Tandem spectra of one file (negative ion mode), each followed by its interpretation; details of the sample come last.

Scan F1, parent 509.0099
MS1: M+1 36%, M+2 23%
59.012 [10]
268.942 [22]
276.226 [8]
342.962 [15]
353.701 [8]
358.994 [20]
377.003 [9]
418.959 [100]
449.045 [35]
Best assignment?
Likely inorganic or metal-containing ion. tR 141 s.

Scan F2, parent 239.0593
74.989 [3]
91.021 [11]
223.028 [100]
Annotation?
Ranked ion formulas (unconfirmed): C11H12ClN2O2- (93% of fragment height). If right, neutral C11H13ClN2O2, [M-H]-. tR 148 s.

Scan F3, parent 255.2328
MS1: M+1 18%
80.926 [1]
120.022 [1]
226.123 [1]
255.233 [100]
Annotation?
Best ion formula, uncertain: C16H31O2-. tR 148 s.

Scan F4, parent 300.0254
140.983 [5]
149.009 [7]
201.101 [5]
214.867 [6]
267.962 [11]
283.995 [100] C15H7ClNOS- (CH4 lost)
300.026 [20] C16H11ClNOS- precursor
Identity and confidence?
Best ion formula, uncertain: C16H11ClNOS-. This scan alone may not settle the call. tR 150 s.
Possible structures for C16H12ClNOS [M-H]- (probability): CC1=C(C(=O)c2ccccc2)Sc2cc(Cl)ccc2N1 7%; (7-chloro-1H-indol-3-yl)-(2-methylsulfanylphenyl)methanone, CSc1ccccc1C(=O)c1c[nH]c2c(Cl)cccc12 4%; (4-chloro-1H-indol-3-yl)-(2-methylsulfanylphenyl)methanone, CSc1ccccc1C(=O)c1c[nH]c2cccc(Cl)c12 3%; not listed 86%

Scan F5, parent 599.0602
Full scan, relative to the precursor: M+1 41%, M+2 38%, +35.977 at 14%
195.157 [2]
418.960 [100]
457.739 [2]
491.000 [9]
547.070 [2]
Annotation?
Likely inorganic or metal-containing ion. tR 151 s.

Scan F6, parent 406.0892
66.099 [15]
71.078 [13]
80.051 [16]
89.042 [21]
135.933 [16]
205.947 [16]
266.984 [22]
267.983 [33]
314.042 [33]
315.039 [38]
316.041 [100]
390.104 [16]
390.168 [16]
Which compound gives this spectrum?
Fragments with one fitting formula: 80.051 C5H6N-. tR 151 s.

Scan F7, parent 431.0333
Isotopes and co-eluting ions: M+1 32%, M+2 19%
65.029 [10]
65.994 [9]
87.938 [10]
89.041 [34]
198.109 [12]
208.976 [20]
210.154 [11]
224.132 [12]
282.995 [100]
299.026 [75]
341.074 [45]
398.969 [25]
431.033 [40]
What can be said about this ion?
Ranked ion formulas (unconfirmed): C13H19O12S2- (55% of fragment height). tR 153 s.

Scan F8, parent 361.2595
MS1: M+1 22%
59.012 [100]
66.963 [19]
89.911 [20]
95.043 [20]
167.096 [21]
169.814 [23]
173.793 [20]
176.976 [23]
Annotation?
Best ion formula, uncertain: C19H37O6-. This scan alone may not settle the call. Some main peaks are unassigned, so the spectrum may be mixed. tR 154 s.

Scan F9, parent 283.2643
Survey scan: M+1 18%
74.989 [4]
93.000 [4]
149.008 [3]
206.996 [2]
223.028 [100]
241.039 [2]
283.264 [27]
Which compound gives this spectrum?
Best ion formula, uncertain: C18H35O2-. Some main peaks are unassigned, so the spectrum may be mixed. tR 156 s.

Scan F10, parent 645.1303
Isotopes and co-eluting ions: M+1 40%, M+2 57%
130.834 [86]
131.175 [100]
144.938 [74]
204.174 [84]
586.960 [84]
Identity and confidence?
Best ion formula, uncertain: C26H29O19-. This scan alone may not settle the call. Some main peaks are unassigned, so the spectrum may be mixed. tR 157 s.

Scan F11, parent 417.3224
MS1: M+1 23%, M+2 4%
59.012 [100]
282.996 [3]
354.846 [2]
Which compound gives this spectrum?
Best ion formula, uncertain: C23H45O6-. tR 158 s.

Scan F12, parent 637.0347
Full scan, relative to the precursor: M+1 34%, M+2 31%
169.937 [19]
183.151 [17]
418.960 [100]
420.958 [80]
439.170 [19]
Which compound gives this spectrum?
Likely inorganic or metal-containing ion. tR 160 s.

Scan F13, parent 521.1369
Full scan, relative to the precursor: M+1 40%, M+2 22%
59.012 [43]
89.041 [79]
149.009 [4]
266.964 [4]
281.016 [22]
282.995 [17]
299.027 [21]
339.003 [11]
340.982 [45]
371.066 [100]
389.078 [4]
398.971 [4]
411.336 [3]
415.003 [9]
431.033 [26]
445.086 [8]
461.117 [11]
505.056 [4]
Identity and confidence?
Neutral losses: C2H4O2 to 461.117. Ranked ion formulas (unconfirmed): C28H21ClF3N4O- (86% of fragment height). tR 161 s.

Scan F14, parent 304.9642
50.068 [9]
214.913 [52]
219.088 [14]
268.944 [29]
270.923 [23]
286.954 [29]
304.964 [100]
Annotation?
Likely inorganic or metal-containing ion. tR 162 s.

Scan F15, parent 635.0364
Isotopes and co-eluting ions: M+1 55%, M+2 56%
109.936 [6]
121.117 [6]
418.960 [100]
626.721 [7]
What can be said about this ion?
Likely inorganic or metal-containing ion. tR 162 s.

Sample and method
Species: Homo sapiens
Mass spectrometer: Thermo Scientific Q Exactive Orbitrap
Preparation in this study: 40 µL CSF extracted with cold MeOH:MeCN:H2O (5:3:2), shaken, centrifuged; supernatant analysed by UHPLC-MS on Q Exactive or Exploris 120, positive and negative modes, metabolomics, lipidomics and oxylipin panels.
Material: cerebrospinal fluid
Time: 12 months after transplantation
Method: lipidomics negative mode
Treatment: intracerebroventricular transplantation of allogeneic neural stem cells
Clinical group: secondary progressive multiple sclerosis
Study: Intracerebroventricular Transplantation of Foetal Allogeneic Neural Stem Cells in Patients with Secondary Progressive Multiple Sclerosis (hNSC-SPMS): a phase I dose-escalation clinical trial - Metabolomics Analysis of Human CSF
